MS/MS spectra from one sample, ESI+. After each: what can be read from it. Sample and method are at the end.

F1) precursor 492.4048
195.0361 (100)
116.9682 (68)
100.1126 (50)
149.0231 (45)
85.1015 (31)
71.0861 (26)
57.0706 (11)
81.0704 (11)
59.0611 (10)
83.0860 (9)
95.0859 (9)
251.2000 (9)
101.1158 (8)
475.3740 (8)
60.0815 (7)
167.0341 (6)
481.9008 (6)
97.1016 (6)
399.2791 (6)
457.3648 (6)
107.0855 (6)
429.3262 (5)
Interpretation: Best ion formula, uncertain: C30H54NO4+. This spectrum alone may not be enough to confirm it. Some main peaks are unassigned, so the spectrum may be mixed. RT = 7.2 min

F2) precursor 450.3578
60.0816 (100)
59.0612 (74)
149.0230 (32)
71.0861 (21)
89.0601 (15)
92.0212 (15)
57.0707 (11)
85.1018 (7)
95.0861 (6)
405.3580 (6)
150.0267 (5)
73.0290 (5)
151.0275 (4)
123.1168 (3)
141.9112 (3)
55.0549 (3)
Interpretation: Best ion formula, uncertain: C27H48NO4+. This ion alone may not settle the call. RT = 7.3 min.
Assigned peaks: 57.0707 C4H9+; 71.0861 C5H11+; 73.0290 C3H5O2+; 85.1018 C6H13+; 95.0861 C7H11+; 149.0230 C8H5O3+

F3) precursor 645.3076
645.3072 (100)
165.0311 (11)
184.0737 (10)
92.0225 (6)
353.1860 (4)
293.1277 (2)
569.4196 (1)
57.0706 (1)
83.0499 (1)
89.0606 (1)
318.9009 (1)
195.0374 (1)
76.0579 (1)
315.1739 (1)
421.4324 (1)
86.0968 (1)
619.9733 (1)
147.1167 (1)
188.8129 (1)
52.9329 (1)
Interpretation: Small ions: 147.1167 C11H15+, 86.0968 C5H12N+, 83.0499 C5H7O+. RT = 7.2 min

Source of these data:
Sample origin: Homo sapiens
Instrument: Q-Exactive MS
Study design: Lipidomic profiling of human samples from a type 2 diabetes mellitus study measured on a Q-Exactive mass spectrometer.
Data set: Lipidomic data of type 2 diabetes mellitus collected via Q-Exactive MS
